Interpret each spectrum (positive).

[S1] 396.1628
strong (>30%): 190.032 [C10H8NOS+] 396.163 [C23H26NO3S+ (precursor)]
medium (5-30%): 120.044 [C7H6NO+] 137.006 [C7H5OS+] 201.091 [C13H13O2+] 243.138 [C16H19O2+] 244.146 [C16H20O2+•] 260.164 [C16H22NO2+] 277.125 [C16H21O2S+] 362.175 [C23H24NO3+]
Result: Best ion formula, uncertain: C23H26NO3S+. (p = 0.71). RT 259 s.

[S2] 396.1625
strong (>30%): 396.163 [C23H26NO3S+ (precursor)]
medium (5-30%): 120.044 [C7H6NO+] 137.006 [C7H5OS+] 173.060 [C11H9O2+] 176.071 [C10H10NO2+] 190.032 [C10H8NOS+] 244.146 [C16H20O2+•] 260.164 [C16H22NO2+] 277.125 [C16H21O2S+] 362.175 [C23H24NO3+]
Result: Ion C23H26NO3S+, likely [M+H]+ of C23H25NO3S; structure open. (p = 0.73). RT 265 s.

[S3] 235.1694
strong (>30%): 167.107 [C10H15O2+] 185.117 235.169 [C15H23O2+ (precursor)]
medium (5-30%): 95.086 [C7H11+] 97.028 [C5H5O2+] 105.070 [C8H9+] 107.085 [C8H11+] 123.080 [C8H11O+] 149.096 [C10H13O+] 217.159 [C15H21O+]
Result: Ion C15H23O2+, likely [M+H]+ of C15H22O2; structure open. (p = 0.72). RT 279 s.

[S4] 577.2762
strong (>30%): 577.276 [C32H42NaO8+ (precursor)]
medium (5-30%): 299.125 [C16H20NaO4+] 301.140 [C16H22NaO4+] 317.136 [C16H22NaO5+] 319.151 [C16H24NaO5+]
weak (<5%): 241.120 [C14H18NaO2+] 283.130 [C16H20NaO3+] 287.126 [C15H20NaO4+] 533.251 559.265 [C32H40NaO7+]
Result: Ion C32H42NaO8+, likely [M+Na]+ of C32H42O8; structure open. Another ion of the same compound would help confirm this. (p = 0.73). RT 282 s.

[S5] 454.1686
strong (>30%): 143.086 [C11H11+] 436.157 [C21H26NO9+]
medium (5-30%): 190.032 191.040 245.153 [C16H21O2+] 318.094 [C13H18O9+•] 358.125 [C16H22O9+•] 374.157 [C17H26O9+•] 400.137 [C21H22NO7+] 418.148 [C21H24NO8+]
Result: Best ion formula, uncertain: C21H28NO10+. This scan alone may not settle the call. (p = 0.78). RT 284 s.

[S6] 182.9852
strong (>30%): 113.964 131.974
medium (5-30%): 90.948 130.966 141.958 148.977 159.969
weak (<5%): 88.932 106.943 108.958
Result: Likely inorganic or metal-containing ion. (p = 0.80). RT 288 s.

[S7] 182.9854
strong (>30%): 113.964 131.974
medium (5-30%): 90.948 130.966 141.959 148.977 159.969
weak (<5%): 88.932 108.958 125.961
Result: Probably not a sample metabolite as such: iron adduct ion, FeC5H7N2O2+. (p = 0.91). RT 293 s.

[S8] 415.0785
strong (>30%): 208.043 [C10H10NO2S+]
medium (5-30%): 120.044 [C7H6NO+] 137.005 [C7H5OS+] 178.032 [C9H8NOS+] 415.077 [C20H19N2O4S2+ (precursor)]
weak (<5%): 85.040
Result: Best ion formula, uncertain: C20H19N2O4S2+. (p = 0.77). RT 294 s.

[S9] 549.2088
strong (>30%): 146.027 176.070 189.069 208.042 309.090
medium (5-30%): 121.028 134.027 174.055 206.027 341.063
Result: Formula candidates: C27H37N2O6S2+ (93% of fragment height). RT 294 s.

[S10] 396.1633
strong (>30%): 190.032 [C10H8NOS+] 396.162 [C23H26NO3S+ (precursor)]
medium (5-30%): 120.044 [C7H6NO+] 137.006 [C7H5OS+] 201.091 [C13H13O2+] 244.146 [C16H20O2+•] 260.164 [C16H22NO2+] 277.018 368.039
weak (<5%): 277.125 [C16H21O2S+]
Result: Best ion formula, uncertain: C23H26NO3S+. (p = 0.71). RT 295 s.

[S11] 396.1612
strong (>30%): 190.032 [C10H8NOS+] 396.162 [C23H26NO3S+ (precursor)]
medium (5-30%): 120.044 [C7H6NO+] 137.006 [C7H5OS+] 201.091 [C13H13O2+] 239.199 244.147 [C16H20O2+•] 260.164 [C16H22NO2+] 362.175 [C23H24NO3+] 368.040
Result: Best ion formula, uncertain: C23H26NO3S+. (p = 0.71). RT 298 s.

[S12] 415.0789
strong (>30%): 208.043 [C10H10NO2S+]
medium (5-30%): 120.044 [C7H6NO+] 137.005 [C7H5OS+] 178.032 [C9H8NOS+] 415.078 [C20H19N2O4S2+ (precursor)]
Result: Best ion formula, uncertain: C20H19N2O4S2+. (p = 0.77). RT 300 s.

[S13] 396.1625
strong (>30%): 190.032 [C10H8NOS+] 396.162 [C23H26NO3S+ (precursor)]
medium (5-30%): 120.044 [C7H6NO+] 137.005 [C7H5OS+] 201.090 [C13H13O2+] 244.145 [C16H20O2+•] 260.164 [C16H22NO2+] 277.125 [C16H21O2S+] 362.175 [C23H24NO3+] 368.038
Result: Best ion formula, uncertain: C23H26NO3S+. (p = 0.71). RT 304 s.

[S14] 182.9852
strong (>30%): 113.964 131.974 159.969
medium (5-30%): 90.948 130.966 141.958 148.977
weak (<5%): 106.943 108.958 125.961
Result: Probably not a sample metabolite as such: iron adduct ion, FeC5H7N2O2+. (p = 0.91). RT 305 s.

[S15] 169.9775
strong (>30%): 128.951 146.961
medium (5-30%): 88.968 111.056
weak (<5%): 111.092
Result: Likely inorganic or metal-containing ion. (p = 0.80). RT 308 s.

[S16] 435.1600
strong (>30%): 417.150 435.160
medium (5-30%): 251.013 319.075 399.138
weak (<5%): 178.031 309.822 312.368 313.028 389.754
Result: Formula candidates: C29H23O4+ (64% of fragment height); C23H29Cl2N2O2+ (69% of fragment height). If right, neutral C29H22O4, [M+H]+. Under C29H23O4+: peaks explained: 417.150 C29H21O3+, 399.138 C29H19O2+. Mass differences fit H2O to 417.150, 2 H2O to 399.138. RT 308 s.

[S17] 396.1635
strong (>30%): 190.032 [C10H8NOS+] 396.162 [C23H26NO3S+ (precursor)]
medium (5-30%): 89.060 120.044 [C7H6NO+] 137.005 [C7H5OS+] 201.091 [C13H13O2+] 244.146 [C16H20O2+•] 260.164 [C16H22NO2+] 277.124 [C16H21O2S+] 368.039
Result: Best ion formula, uncertain: C23H26NO3S+. (p = 0.71). RT 310 s.

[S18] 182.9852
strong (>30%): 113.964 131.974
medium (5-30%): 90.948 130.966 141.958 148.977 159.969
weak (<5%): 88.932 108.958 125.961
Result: Likely inorganic or metal-containing ion. (p = 0.80). RT 311 s.

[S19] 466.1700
strong (>30%): 178.032 [C9H8NOS+] 222.022 [C10H8NO3S+] 223.983
medium (5-30%): 120.044 [C7H6NO+] 318.151 [C18H24NO2S+]
Result: Best ion formula, uncertain: C26H28NO5S+. This scan alone may not settle the call. (p = 0.82). RT 312 s.

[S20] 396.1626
strong (>30%): 190.032 [C10H8NOS+] 396.163 [C23H26NO3S+ (precursor)]
medium (5-30%): 120.044 [C7H6NO+] 137.005 [C7H5OS+] 201.091 [C13H13O2+] 244.145 [C16H20O2+•] 260.164 [C16H22NO2+] 277.124 [C16H21O2S+] 362.176 [C23H24NO3+]
weak (<5%): 243.138 [C16H19O2+]
Result: Best ion formula, uncertain: C23H26NO3S+. (p = 0.71). RT 315 s.

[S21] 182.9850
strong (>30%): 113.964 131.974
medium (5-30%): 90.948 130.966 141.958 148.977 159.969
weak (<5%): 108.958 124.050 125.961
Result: Likely inorganic or metal-containing ion. (p = 0.80). RT 316 s.

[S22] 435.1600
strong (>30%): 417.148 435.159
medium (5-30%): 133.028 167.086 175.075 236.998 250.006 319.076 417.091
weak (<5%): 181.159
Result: Formula candidates: C17H27N2O11+ (88% of fragment height); C24H28NaO4S+ (88% of fragment height). If right, neutral C17H26N2O11, [M+H]+. Under C17H27N2O11+: peaks explained: 417.148 C17H25N2O10+, 319.076 C11H15N2O9+, 236.998 C5H5N2O9+, 175.075 C11H11O2+, 167.086 C13H11+, 133.028 C8H5O2+. Mass differences fit H2O to 417.148. RT 319 s.

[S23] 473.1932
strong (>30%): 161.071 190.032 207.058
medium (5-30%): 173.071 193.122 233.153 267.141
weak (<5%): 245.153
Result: Formula candidates: C25H33N2O3S2+ (100% of fragment height). RT 321 s.

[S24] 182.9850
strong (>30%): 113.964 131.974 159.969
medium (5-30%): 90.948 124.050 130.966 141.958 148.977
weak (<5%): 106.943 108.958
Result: Probably not a sample metabolite as such: iron adduct ion, FeC5H7N2O2+. (p = 0.91). RT 321 s.

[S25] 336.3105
strong (>30%): 85.101 [C6H13+] 89.060 151.096 [C6H15O4+]
medium (5-30%): 99.117 [C7H15+] 107.070 [C4H11O3+] 133.086 319.284 [C18H39O4+]
weak (<5%): 87.044 113.132 320.060
Result: [M+NH4]+ of C18H38O4; probably Triethylene Glycol Monododecyl Ether, CCCCCCCCCCCCOCCOCCOCCO or a near isomer. (p = 0.72). RT 322 s.
Possible structures for C18H38O4 [M+NH4]+ (probability): Triethylene Glycol Monododecyl Ether, CCCCCCCCCCCCOCCOCCOCCO 0.72; 2-[2-[2-(10-methylundecoxy)ethoxy]ethoxy]ethanol, CC(C)CCCCCCCCCOCCOCCOCCO 0.06; 2-[2-[2-(3-methylundecoxy)ethoxy]ethoxy]ethanol, CCCCCCCCC(C)CCOCCOCCOCCO 0.05; 2-[2-[2-(9-methylundecoxy)ethoxy]ethoxy]ethanol, CCC(C)CCCCCCCCOCCOCCOCCO 0.04; 2-[2-[2-(5-methylundecoxy)ethoxy]ethoxy]ethanol, CCCCCCC(C)CCCCOCCOCCOCCO 0.03; something else 0.10

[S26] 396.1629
strong (>30%): 190.032 [C10H8NOS+] 396.162 [C23H26NO3S+ (precursor)]
medium (5-30%): 120.045 [C7H6NO+] 137.005 [C7H5OS+] 201.091 [C13H13O2+] 244.146 [C16H20O2+•] 260.165 [C16H22NO2+] 277.125 [C16H21O2S+] 362.174 [C23H24NO3+]
weak (<5%): 368.039
Result: Best ion formula, uncertain: C23H26NO3S+. (p = 0.71). RT 322 s.

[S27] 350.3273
strong (>30%): 85.101 [C6H13+] 89.060 151.096 [C6H15O4+] 185.153 [C11H21O2+]
medium (5-30%): 99.117 [C7H15+] 133.086 333.300 [C19H41O4+]
weak (<5%): 107.070 [C4H11O3+] 113.132 131.106 [C7H15O2+]
Result: [M+NH4]+ of C19H40O4; a weak lead is 2-[2-(2-tridecoxyethoxy)ethoxy]ethanol, CCCCCCCCCCCCCOCCOCCOCCO or something close to it. Class: Organooxygen compounds. (p = 0.57). RT 327 s.
Possible structures for C19H40O4 [M+NH4]+ (probability): 2-[2-(2-tridecoxyethoxy)ethoxy]ethanol, CCCCCCCCCCCCCOCCOCCOCCO 0.57; something else 0.43

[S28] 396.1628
strong (>30%): 190.032 [C10H8NOS+] 396.163 [C23H26NO3S+ (precursor)]
medium (5-30%): 120.044 [C7H6NO+] 137.005 [C7H5OS+] 201.091 [C13H13O2+] 244.145 [C16H20O2+•] 260.164 [C16H22NO2+] 277.125 [C16H21O2S+] 362.175 [C23H24NO3+]
weak (<5%): 243.138 [C16H19O2+]
Result: Best ion formula, uncertain: C23H26NO3S+. (p = 0.71). RT 327 s.

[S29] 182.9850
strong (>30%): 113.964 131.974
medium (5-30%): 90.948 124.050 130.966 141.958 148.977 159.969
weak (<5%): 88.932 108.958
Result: Likely inorganic or metal-containing ion. (p = 0.80). RT 327 s.

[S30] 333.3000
strong (>30%): 89.060 151.096 [C6H15O4+]
medium (5-30%): 85.101 [C6H13+] 91.054 [C7H7+] 107.070 [C4H11O3+] 133.086
weak (<5%): 241.272
Result: [M+H]+ of C19H40O4; a weak lead is 2-[2-(2-tridecoxyethoxy)ethoxy]ethanol, CCCCCCCCCCCCCOCCOCCOCCO or something close to it. (p = 0.62). RT 331 s.
Possible structures for C19H40O4 [M+H]+ (probability): 2-[2-(2-tridecoxyethoxy)ethoxy]ethanol, CCCCCCCCCCCCCOCCOCCOCCO 0.62; 2-[2-[2-(11-methyldodecoxy)ethoxy]ethoxy]ethanol, CC(C)CCCCCCCCCCOCCOCCOCCO 0.04; something else 0.34

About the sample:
Species: Pseudomonas
Acquired on: Q Exactive
Study design: Bioactivity-guided fractionation of a crude Pseudomonas extract. The extract was separated by solid-phase extraction steps and numbered fractions, which were analysed by LC-MS/MS.
Fraction: 9
Project: Fractions Pseudomonas
MassIVE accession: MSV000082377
